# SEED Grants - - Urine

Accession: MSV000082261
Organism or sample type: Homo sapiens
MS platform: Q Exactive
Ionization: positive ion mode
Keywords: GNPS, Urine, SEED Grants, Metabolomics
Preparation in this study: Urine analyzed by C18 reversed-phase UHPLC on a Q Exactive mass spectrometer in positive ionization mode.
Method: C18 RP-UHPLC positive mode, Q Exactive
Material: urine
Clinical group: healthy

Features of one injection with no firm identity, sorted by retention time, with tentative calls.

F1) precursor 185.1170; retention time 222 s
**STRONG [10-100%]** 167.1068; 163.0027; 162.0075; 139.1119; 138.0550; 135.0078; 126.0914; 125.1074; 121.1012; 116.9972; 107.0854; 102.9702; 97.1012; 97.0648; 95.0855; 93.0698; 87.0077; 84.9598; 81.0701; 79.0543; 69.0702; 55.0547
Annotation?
Best ion formula, uncertain: C10H17O3+. Much of the strong signal is not assigned to this ion.

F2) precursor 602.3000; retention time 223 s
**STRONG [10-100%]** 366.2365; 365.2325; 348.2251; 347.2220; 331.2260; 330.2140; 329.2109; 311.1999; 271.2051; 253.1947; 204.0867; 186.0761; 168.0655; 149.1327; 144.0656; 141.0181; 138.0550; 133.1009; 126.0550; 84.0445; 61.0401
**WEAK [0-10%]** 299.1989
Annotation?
Fragments with one fitting formula: 168.0655 C8H10NO3+, 149.1327 C11H17+, 144.0656 C6H10NO3+, 138.0550 C7H8NO2+, 133.1009 C10H13+, 126.0550 C6H8NO2+, 84.0445 C4H6NO+.

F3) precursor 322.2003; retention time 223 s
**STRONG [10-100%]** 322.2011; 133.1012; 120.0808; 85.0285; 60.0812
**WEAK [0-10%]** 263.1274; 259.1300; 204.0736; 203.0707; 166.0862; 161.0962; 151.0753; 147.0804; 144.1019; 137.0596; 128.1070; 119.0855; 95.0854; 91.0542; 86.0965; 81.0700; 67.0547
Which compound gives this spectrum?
Likely formula C18H27NO4 ([M+H]+, ion C18H28NO4+). Likely class: Fatty Acyls.
Peak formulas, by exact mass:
- m/z 322.2011 C18H28NO4+ (precursor)
- m/z 263.1274 C15H19O4+
- m/z 166.0862 C9H12NO2+
- m/z 147.0804 C10H11O+
- m/z 137.0596 C8H9O2+
- m/z 133.1012 C10H13+
- m/z 120.0808 C8H10N+
- m/z 85.0285 C4H5O2+
- m/z 60.0812 C3H10N+

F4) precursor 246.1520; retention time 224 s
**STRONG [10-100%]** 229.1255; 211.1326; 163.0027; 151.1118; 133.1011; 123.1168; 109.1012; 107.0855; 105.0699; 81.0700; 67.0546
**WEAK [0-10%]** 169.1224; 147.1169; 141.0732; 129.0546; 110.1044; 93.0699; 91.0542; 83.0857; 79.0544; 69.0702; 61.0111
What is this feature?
Likely formula C12H20O2S ([M+NH4]+, ion C12H24NO2S+).
Peak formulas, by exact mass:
- m/z 229.1255 C12H21O2S+
- m/z 169.1224 C10H17O2+
- m/z 151.1118 C10H15O+
- m/z 147.1169 C11H15+
- m/z 141.0732 C8H13S+
- m/z 133.1011 C10H13+
- m/z 123.1168 C9H15+
- m/z 109.1012 C8H13+
- m/z 107.0855 C8H11+
- m/z 105.0699 C8H9+
- m/z 93.0699 C7H9+
- m/z 91.0542 C7H7+
- m/z 83.0857 C6H11+
- m/z 81.0700 C6H9+
- m/z 79.0544 C6H7+
- m/z 69.0702 C5H9+
- m/z 67.0546 C5H7+
- m/z 61.0111 C2H5S+

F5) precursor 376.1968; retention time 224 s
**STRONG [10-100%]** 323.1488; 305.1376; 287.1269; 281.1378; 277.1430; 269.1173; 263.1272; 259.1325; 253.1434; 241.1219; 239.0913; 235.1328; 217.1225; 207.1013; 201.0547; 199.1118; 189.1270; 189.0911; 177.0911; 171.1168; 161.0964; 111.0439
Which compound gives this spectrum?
Formula candidates: C17H30NO8+ 0.78. The first would be C17H26O8 as [M+NH4]+. Assuming C17H30NO8+: assigned ions: 323.1488 C17H23O6+, 305.1376 C17H21O5+, 287.1269 C17H19O4+, 281.1378 C15H21O5+, 277.1430 C16H21O4+, 263.1272 C15H19O4+, 259.1325 C16H19O3+, 253.1434 C14H21O4+, 241.1219 C16H17O2+, 235.1328 C14H19O3+, 217.1225 C14H17O2+, 201.0547 C12H9O3+, 199.1118 C14H15O+, 189.1270 C13H17O+, 189.0911 C12H13O2+, 177.0911 C11H13O2+, 171.1168 C13H15+, 161.0964 C11H13O+, 111.0439 C6H7O2+.

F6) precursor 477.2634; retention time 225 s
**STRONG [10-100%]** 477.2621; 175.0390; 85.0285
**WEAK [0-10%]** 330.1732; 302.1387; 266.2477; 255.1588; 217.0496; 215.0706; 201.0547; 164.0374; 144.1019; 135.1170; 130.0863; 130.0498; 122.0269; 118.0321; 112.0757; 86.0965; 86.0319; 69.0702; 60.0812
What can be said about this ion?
Best ion formula, uncertain: C22H41N2O7S+. This scan alone may not settle the call.
Peak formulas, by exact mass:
- m/z 477.2621 C22H41N2O7S+ (precursor)
- m/z 175.0390 C10H7O3+
- m/z 130.0863 C6H12NO2+
- m/z 130.0498 C5H8NO3+
- m/z 122.0269 C3H8NO2S+
- m/z 112.0757 C6H10NO+
- m/z 85.0285 C4H5O2+
- m/z 60.0812 C3H10N+

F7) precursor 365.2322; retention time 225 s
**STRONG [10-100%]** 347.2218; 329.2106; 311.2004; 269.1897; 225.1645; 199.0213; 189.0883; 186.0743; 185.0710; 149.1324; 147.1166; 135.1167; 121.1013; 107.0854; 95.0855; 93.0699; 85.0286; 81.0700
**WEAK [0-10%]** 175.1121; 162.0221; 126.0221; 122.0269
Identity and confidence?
Ion formula C21H33O5+; adduct and structure open.
Ranked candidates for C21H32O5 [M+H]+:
- 0.26 Tetrahydrocortisone, CC12CCC(O)CC1CCC1C2C(=O)CC2(C)C1CCC2(O)C(=O)CO
- 0.12 18-Hydroxy-11-dehydrotetrahydrocorticosterone, CC12CCC(O)CC1CCC1C2C(=O)CC2(CO)C(C(=O)CO)CCC12
- 0.05 CC12CCC(=O)CC1CCC1C2C(=O)CC2(C)C1CCC2(O)C(O)CO
- 0.57 other
Peak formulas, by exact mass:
- m/z 347.2218 C21H31O4+
- m/z 329.2106 C21H29O3+
- m/z 311.2004 C21H27O2+
- m/z 269.1897 C19H25O+
- m/z 175.1121 C12H15O+
- m/z 149.1324 C11H17+
- m/z 147.1166 C11H15+
- m/z 135.1167 C10H15+
- m/z 121.1013 C9H13+
- m/z 107.0854 C8H11+
- m/z 95.0855 C7H11+
- m/z 93.0699 C7H9+
- m/z 85.0286 C4H5O2+
- m/z 81.0700 C6H9+

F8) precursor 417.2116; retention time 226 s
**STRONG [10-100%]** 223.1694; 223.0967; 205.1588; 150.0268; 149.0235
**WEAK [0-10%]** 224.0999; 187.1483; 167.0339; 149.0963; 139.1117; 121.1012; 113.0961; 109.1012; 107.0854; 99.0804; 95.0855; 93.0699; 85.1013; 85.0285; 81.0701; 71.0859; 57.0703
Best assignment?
Best ion formula, uncertain: C20H33O9+.
Peak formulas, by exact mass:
- m/z 223.1694 C14H23O2+
- m/z 223.0967 C12H15O4+
- m/z 205.1588 C14H21O+
- m/z 187.1483 C14H19+
- m/z 167.0339 C8H7O4+
- m/z 149.0235 C8H5O3+
- m/z 139.1117 C9H15O+
- m/z 121.1012 C9H13+
- m/z 113.0961 C7H13O+
- m/z 107.0854 C8H11+
- m/z 99.0804 C6H11O+
- m/z 95.0855 C7H11+
- m/z 93.0699 C7H9+
- m/z 85.1013 C6H13+
- m/z 85.0285 C4H5O2+
- m/z 81.0701 C6H9+
- m/z 71.0859 C5H11+

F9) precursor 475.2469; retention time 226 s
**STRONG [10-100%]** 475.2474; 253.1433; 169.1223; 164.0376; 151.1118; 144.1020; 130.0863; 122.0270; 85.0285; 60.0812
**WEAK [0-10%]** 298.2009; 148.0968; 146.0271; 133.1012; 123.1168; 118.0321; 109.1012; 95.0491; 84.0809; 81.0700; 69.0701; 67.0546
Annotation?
Likely formula C22H38N2O7S ([M+H]+, ion C22H39N2O7S+).
Ranked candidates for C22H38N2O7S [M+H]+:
- 0.15 CCCCCC=CC(CC(=O)OC(CC(=O)[O-])C[N+](C)(C)C)SCC(NC(C)=O)C(=O)O (in silico)
- 0.85 other
Peak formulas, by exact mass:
- m/z 475.2474 C22H39N2O7S+ (precursor)
- m/z 298.2009 C16H28NO4+
- m/z 253.1433 C14H21O4+
- m/z 169.1223 C10H17O2+
- m/z 164.0376 C5H10NO3S+
- m/z 151.1118 C10H15O+
- m/z 144.1020 C7H14NO2+
- m/z 130.0863 C6H12NO2+
- m/z 123.1168 C9H15+
- m/z 122.0270 C3H8NO2S+
- m/z 109.1012 C8H13+
- m/z 95.0491 C6H7O+
- m/z 85.0285 C4H5O2+
- m/z 81.0700 C6H9+
- m/z 67.0546 C5H7+
- m/z 60.0812 C3H10N+

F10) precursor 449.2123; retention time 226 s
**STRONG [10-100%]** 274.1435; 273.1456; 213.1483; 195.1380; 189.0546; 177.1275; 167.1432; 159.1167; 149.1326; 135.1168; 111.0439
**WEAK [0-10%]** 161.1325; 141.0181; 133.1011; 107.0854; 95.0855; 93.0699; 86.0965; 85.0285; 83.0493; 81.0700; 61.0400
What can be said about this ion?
Fragments with one fitting formula: 167.1432 C11H19O+, 161.1325 C12H17+, 159.1167 C12H15+, 149.1326 C11H17+, 135.1168 C10H15+, 133.1011 C10H13+, 111.0439 C6H7O2+, 107.0854 C8H11+, 95.0855 C7H11+, 93.0699 C7H9+, 86.0965 C5H12N+, 85.0285 C4H5O2+, 83.0493 C5H7O+, 81.0700 C6H9+.

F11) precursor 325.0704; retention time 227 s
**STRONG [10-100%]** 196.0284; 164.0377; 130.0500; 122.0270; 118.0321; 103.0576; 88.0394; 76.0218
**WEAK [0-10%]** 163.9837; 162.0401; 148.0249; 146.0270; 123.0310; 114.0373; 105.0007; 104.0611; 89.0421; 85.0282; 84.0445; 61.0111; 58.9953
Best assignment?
Tentatively CSCCCCNC(=S)SCC(NC(C)=O)C(=O)O (C11H20N2O3S3, [M+H]+). Likely class: Carboxylic acids and derivatives.
Ranked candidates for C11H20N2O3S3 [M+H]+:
- 0.64 CSCCCCNC(=S)SCC(NC(C)=O)C(=O)O
- 0.36 other
Peak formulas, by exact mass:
- m/z 196.0284 C6H14NS3+
- m/z 164.0377 C5H10NO3S+
- m/z 148.0249 C5H10NS2+
- m/z 146.0270 C5H8NO2S+
- m/z 130.0500 C5H8NO3+
- m/z 122.0270 C3H8NO2S+
- m/z 118.0321 C4H8NOS+
- m/z 103.0576 C5H11S+
- m/z 88.0394 C3H6NO2+
- m/z 84.0445 C4H6NO+
- m/z 76.0218 C2H6NS+

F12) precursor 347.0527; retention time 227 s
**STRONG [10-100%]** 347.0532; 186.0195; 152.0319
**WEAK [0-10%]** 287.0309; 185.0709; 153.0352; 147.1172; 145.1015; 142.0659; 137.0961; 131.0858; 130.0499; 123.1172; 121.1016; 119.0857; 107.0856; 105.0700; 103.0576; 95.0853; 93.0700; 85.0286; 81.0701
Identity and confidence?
Tentatively CSCCCCNC(=S)SCC(NC(C)=O)C(=O)O (C11H20N2O3S3, [M+Na]+).
Ranked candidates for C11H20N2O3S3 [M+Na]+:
- 0.52 CSCCCCNC(=S)SCC(NC(C)=O)C(=O)O
- 0.48 other
Peak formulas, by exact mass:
- m/z 347.0532 C11H20N2NaO3S3+ (precursor)
- m/z 186.0195 C5H9NNaO3S+
- m/z 152.0319 C5H7NNaO3+
- m/z 130.0499 C5H8NO3+
- m/z 103.0576 C5H11S+
- m/z 85.0286 C4H5O2+
- m/z 81.0701 C6H9+

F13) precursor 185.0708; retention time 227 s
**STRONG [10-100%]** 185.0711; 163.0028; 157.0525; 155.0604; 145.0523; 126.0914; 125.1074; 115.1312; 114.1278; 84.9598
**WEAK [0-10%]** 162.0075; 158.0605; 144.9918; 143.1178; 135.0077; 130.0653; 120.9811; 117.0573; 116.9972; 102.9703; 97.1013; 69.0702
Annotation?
Likely formula C11H8N2O ([M+H]+, ion C11H9N2O+). Much of the strong signal is not assigned to this ion.

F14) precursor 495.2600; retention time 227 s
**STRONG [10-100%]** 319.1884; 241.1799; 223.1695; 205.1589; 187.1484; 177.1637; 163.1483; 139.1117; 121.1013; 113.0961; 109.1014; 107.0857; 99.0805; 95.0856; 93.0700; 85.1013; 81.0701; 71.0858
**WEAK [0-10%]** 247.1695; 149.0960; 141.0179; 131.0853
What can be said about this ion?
Fragments with one fitting formula: 163.1483 C12H19+, 149.0960 C10H13O+, 139.1117 C9H15O+, 131.0853 C10H11+, 121.1013 C9H13+, 113.0961 C7H13O+, 109.1014 C8H13+, 107.0857 C8H11+, 99.0805 C6H11O+, 95.0856 C7H11+, 93.0700 C7H9+, 85.1013 C6H13+, 81.0701 C6H9+, 71.0858 C5H11+. Formula candidates: C26H39O9+ 0.22; C27H35N4O5+ 0.11.

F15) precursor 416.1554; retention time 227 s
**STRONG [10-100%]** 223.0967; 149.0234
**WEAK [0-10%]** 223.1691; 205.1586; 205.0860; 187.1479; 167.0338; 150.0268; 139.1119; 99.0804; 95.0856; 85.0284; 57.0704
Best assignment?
[M+NH4]+ of C18H22O10; a weak lead is CCCCOC(=O)c1ccccc1C(=O)OC1OC(C(=O)O)C(O)C(O)C1O or something close to it. Likely class: Organooxygen compounds.
Ranked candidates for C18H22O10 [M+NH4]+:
- 0.67 CCCCOC(=O)c1ccccc1C(=O)OC1OC(C(=O)O)C(O)C(O)C1O
- 0.33 other
Peak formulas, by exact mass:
- m/z 223.0967 C12H15O4+
- m/z 205.0860 C12H13O3+
- m/z 149.0234 C8H5O3+

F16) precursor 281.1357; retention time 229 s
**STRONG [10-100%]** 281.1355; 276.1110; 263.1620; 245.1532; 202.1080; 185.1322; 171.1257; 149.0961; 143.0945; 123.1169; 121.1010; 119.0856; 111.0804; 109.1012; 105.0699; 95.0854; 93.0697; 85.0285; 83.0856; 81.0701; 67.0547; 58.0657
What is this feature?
Best ion formula, uncertain: C13H22NaO5+. This ion alone may not settle the call.
Peak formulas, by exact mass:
- m/z 281.1355 C13H22NaO5+ (precursor)
- m/z 149.0961 C10H13O+
- m/z 123.1169 C9H15+
- m/z 121.1010 C9H13+
- m/z 119.0856 C9H11+
- m/z 111.0804 C7H11O+
- m/z 109.1012 C8H13+
- m/z 105.0699 C8H9+
- m/z 95.0854 C7H11+
- m/z 93.0697 C7H9+
- m/z 85.0285 C4H5O2+
- m/z 83.0856 C6H11+
- m/z 81.0701 C6H9+
- m/z 67.0547 C5H7+

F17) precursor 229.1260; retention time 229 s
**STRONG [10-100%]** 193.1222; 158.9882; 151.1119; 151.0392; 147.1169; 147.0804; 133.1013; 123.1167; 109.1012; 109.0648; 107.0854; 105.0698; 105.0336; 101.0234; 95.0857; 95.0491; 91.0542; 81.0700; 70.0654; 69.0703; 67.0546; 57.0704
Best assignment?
Fragments with one fitting formula: 151.1119 C10H15O+, 123.1167 C9H15+, 109.1012 C8H13+, 109.0648 C7H9O+, 107.0854 C8H11+, 95.0857 C7H11+, 95.0491 C6H7O+, 81.0700 C6H9+, 70.0654 C4H8N+, 69.0703 C5H9+, 67.0546 C5H7+, 57.0704 C4H9+. Commonly read as 70.0654 (proline immonium), though other structures fit.

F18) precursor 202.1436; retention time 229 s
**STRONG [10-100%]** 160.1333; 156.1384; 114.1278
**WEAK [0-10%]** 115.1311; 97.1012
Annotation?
Likely N-Acetylaminooctanoic acid, CCCCCCC(NC(C)=O)C(=O)O (C10H19NO3, [M+H]+). Likely class: Carboxylic acids and derivatives.
Ranked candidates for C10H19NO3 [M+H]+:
- 0.73 N-Acetylaminooctanoic acid, CCCCCCC(NC(C)=O)C(=O)O
- 0.27 other
Peak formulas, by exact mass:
- m/z 160.1333 C8H18NO2+
- m/z 156.1384 C9H18NO+
- m/z 114.1278 C7H16N+

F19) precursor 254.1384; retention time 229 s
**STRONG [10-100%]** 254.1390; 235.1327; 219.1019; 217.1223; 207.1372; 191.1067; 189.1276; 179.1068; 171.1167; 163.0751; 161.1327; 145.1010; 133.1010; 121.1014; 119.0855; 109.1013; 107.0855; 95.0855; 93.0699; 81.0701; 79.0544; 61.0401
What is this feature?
Best ion formula, uncertain: C13H20NO4+.
Peak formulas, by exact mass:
- m/z 254.1390 C13H20NO4+ (precursor)
- m/z 219.1019 C13H15O3+
- m/z 191.1067 C12H15O2+
- m/z 179.1068 C11H15O2+
- m/z 163.0751 C10H11O2+
- m/z 161.1327 C12H17+
- m/z 145.1010 C11H13+
- m/z 133.1010 C10H13+
- m/z 121.1014 C9H13+
- m/z 119.0855 C9H11+
- m/z 109.1013 C8H13+
- m/z 107.0855 C8H11+
- m/z 95.0855 C7H11+
- m/z 93.0699 C7H9+
- m/z 81.0701 C6H9+
- m/z 79.0544 C6H7+

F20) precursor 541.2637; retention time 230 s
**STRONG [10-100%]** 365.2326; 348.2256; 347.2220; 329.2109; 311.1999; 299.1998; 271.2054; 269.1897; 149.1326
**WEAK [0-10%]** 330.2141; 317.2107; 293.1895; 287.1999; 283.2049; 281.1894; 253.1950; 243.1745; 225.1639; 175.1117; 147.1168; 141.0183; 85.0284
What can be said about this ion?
[M+H]+ of C27H40O11; a weak lead is CC12CCC(OC3OC(C(=O)O)C(O)C(O)C3O)CC1CCC1C2C(=O)CC2(C)C1CCC2(O)C(=O)CO or something close to it. Likely class: Steroids and steroid derivatives.
Ranked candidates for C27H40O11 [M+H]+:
- 0.33 CC12CCC(OC3OC(C(=O)O)C(O)C(O)C3O)CC1CCC1C2C(=O)CC2(C)C1CCC2(O)C(=O)CO
- 0.23 CC12CCC(O)CC1CCC1C2C(=O)CC2(C)C1CCC2(O)C(=O)COC1OC(C(=O)O)C(O)C(O)C1O
- 0.44 other
Peak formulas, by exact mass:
- m/z 365.2326 C21H33O5+
- m/z 347.2220 C21H31O4+
- m/z 329.2109 C21H29O3+
- m/z 317.2107 C20H29O3+
- m/z 311.1999 C21H27O2+
- m/z 299.1998 C20H27O2+
- m/z 293.1895 C21H25O+
- m/z 287.1999 C19H27O2+
- m/z 283.2049 C20H27O+
- m/z 281.1894 C20H25O+
- m/z 271.2054 C19H27O+
- m/z 269.1897 C19H25O+
- m/z 253.1950 C19H25+
- m/z 243.1745 C17H23O+
- m/z 225.1639 C17H21+
- m/z 175.1117 C12H15O+
- m/z 149.1326 C11H17+
- m/z 147.1168 C11H15+
- m/z 141.0183 C6H5O4+
- m/z 85.0284 C4H5O2+

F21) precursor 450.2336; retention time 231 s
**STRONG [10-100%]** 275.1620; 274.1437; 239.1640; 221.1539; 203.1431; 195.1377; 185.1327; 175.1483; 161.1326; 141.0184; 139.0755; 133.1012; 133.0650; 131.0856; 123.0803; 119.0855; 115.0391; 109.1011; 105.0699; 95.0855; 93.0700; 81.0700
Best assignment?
Best ion formula, uncertain: C20H36NO10+.
Peak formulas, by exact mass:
- m/z 239.1640 C14H23O3+
- m/z 221.1539 C14H21O2+
- m/z 203.1431 C14H19O+
- m/z 195.1377 C12H19O2+
- m/z 185.1327 C14H17+
- m/z 175.1483 C13H19+
- m/z 161.1326 C12H17+
- m/z 141.0184 C6H5O4+
- m/z 139.0755 C8H11O2+
- m/z 133.1012 C10H13+
- m/z 133.0650 C9H9O+
- m/z 131.0856 C10H11+
- m/z 123.0803 C8H11O+
- m/z 119.0855 C9H11+
- m/z 115.0391 C5H7O3+
- m/z 109.1011 C8H13+
- m/z 105.0699 C8H9+
- m/z 95.0855 C7H11+
- m/z 93.0700 C7H9+
- m/z 81.0700 C6H9+

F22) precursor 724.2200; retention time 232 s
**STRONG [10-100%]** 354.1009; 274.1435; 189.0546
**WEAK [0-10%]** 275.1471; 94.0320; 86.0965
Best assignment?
Likely formula C16H19NO6S ([2M+NH4]+, ion C32H42N3O12S2+). This ion alone may not settle the call.
Peak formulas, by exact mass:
- m/z 274.1435 C16H20NO3+
- m/z 189.0546 C11H9O3+
